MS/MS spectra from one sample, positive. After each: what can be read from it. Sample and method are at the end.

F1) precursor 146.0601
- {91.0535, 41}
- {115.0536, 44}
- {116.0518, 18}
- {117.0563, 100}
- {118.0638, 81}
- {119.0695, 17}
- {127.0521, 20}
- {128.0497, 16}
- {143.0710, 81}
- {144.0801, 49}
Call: Composition C9H8NO+; not identified further. May be an in-source fragment. Observed at 0.9 min.

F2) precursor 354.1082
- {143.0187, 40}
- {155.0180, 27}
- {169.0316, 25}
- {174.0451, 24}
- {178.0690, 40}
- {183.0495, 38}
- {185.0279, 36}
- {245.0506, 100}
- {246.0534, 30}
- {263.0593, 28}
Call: Precursor loses C6H12O6 to 174.0451. Observed at 0.7 min.

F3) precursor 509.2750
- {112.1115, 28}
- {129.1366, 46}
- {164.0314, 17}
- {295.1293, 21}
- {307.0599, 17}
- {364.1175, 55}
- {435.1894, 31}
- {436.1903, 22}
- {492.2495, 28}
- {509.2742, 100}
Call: Precursor loses NH3 to 492.2495. Fragments with one fitting formula: 112.1115 C7H14N+. Observed at 1.4 min.

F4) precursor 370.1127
- {120.0813, 10} C8H10N+
- {144.0473, 6}
- {145.0554, 5}
- {162.0549, 100} C9H8NO2+
- {163.0566, 14}
- {190.0487, 26} C10H8NO3+
- {192.0845, 5}
- {204.0650, 6} C11H10NO3+
- {208.0585, 9} C10H10NO4+
- {315.1447, 5}
Call: Tentative composition C16H20NO9+. Observed at 1.5 min.

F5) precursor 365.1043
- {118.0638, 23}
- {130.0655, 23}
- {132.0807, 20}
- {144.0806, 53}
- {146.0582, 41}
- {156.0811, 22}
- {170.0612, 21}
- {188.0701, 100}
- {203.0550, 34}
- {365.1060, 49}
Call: Fragments with one fitting formula: 156.0811 C11H10N+, 144.0806 C10H10N+, 132.0807 C9H10N+, 130.0655 C9H8N+. Observed at 1.1 min.

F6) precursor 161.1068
- {115.0528, 22} C9H7+ (CH6N2 lost)
- {117.0670, 20}
- {127.0530, 11}
- {128.0514, 6}
- {132.0797, 5} C9H10N+ (CH3N lost)
- {142.0634, 11}
- {143.0719, 45} C10H9N+•
- {144.0799, 100} C10H10N+ (NH3 lost)
- {145.0838, 17}
- {155.0571, 5}
Call: [M+H]+ of C10H12N2, probably Tryptamine, NCCc1c[nH]c2ccccc12. Class: Indoles and derivatives. Observed at 1.3 min.
Chance of each structure for C10H12N2 [M+H]+: Tryptamine, NCCc1c[nH]c2ccccc12 (0.83) | something else (0.17)

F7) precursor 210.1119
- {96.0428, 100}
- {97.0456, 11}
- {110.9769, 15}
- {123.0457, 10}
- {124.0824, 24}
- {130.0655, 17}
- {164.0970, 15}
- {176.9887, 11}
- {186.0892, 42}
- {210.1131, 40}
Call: Tentative composition C11H16NO3+. A better scan would help confirm this. Much of the strong signal is not assigned to this ion. Observed at 1.5 min.

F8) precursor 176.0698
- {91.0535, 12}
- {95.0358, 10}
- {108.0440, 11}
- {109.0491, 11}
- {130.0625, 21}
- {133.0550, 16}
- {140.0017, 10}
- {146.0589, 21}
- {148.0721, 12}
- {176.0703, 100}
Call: C10H10NO2+; most likely C10H9NO2 as [M+H]+. No structure assigned. Observed at 1.5 min.

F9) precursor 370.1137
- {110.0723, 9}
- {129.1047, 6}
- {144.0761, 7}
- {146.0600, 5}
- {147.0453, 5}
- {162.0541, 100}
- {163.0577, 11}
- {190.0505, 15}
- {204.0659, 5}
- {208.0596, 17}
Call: Precursor loses C6H10O5 to 208.0596, C6H12O6 to 190.0505. Observed at 1.3 min.

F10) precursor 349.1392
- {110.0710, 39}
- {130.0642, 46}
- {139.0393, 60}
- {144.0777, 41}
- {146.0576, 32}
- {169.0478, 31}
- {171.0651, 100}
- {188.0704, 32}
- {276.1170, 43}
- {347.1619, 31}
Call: Fragments with one fitting formula: 139.0393 C7H7O3+, 130.0642 C9H8N+. Observed at 0.8 min.

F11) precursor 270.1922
- {98.0586, 20}
- {138.1271, 7} C9H16N+
- {141.1025, 15} C7H13N2O+
- {166.1215, 13} C10H16NO+
- {183.1485, 61} C10H19N2O+ (C2H5N3O lost)
- {184.1511, 13}
- {211.1437, 100} C11H19N2O2+ (CH5N3 lost)
- {212.1463, 14}
- {253.1645, 8} C12H21N4O2+ (NH3 lost)
- {270.1910, 26} C12H24N5O2+ (precursor)
Call: [M+H]+ of C12H23N5O2; a weak lead is cyclo(L-Leu-Arg), CC(C)CC1NC(=O)C(CCCNC(=N)N)NC1=O or something close to it. Class: Carboxylic acids and derivatives. Observed at 0.8 min.
Chance of each structure for C12H23N5O2 [M+H]+: cyclo(L-Leu-Arg), CC(C)CC1NC(=O)C(CCCNC(=N)N)NC1=O (0.61) | CCC(C)C1NC(=O)C(CCCNC(=N)N)NC1=O (in silico) (0.05) | something else (0.34)

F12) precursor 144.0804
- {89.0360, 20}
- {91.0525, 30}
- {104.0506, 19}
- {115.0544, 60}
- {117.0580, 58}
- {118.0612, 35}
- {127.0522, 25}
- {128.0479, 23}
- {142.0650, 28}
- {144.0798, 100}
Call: Composition C10H10N+; not identified further. A better scan would help confirm this. Observed at 1.3 min.

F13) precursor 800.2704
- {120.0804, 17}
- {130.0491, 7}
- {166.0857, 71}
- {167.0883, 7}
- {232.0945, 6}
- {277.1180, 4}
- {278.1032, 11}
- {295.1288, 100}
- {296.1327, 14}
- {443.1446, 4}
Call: Fragments with one fitting formula: 130.0491 C5H8NO3+, 120.0804 C8H10N+. Observed at 1.5 min.

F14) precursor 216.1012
- {91.0533, 17} C7H7+
- {93.0680, 9}
- {96.0432, 13} C5H6NO+
- {103.0529, 42} C8H7+
- {104.0561, 11}
- {121.0641, 100} C8H9O+ (C5H5NO lost)
- {122.0676, 14}
- {127.0395, 7}
- {168.0704, 5}
- {169.0753, 6}
Call: C13H14NO2+; most likely C13H13NO2 as [M+H]+. No structure assigned. Observed at 0.8 min.
Chance of each structure for C13H13NO2 [M+H]+: 4-(2-pyridin-2-yloxyethyl)phenol, Oc1ccc(CCOc2ccccn2)cc1 (0.09) | CC12C=CC(=O)N1C(c1ccccc1)CO2 (0.06) | something else (0.85)

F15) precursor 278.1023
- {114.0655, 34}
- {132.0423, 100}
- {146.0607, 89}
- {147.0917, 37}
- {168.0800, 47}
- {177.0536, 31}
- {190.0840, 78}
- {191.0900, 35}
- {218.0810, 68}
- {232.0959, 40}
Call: C14H16NO5+; most likely C14H15NO5 as [M+H]+. No structure assigned. Observed at 1.3 min.

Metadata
Study organism: Mus musculus
Acquired on: maXis
Preparation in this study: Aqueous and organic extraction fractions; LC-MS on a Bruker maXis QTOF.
Material: chow diet
Extract: aqueous
Study: Mouse dataset
Keywords: Mouse
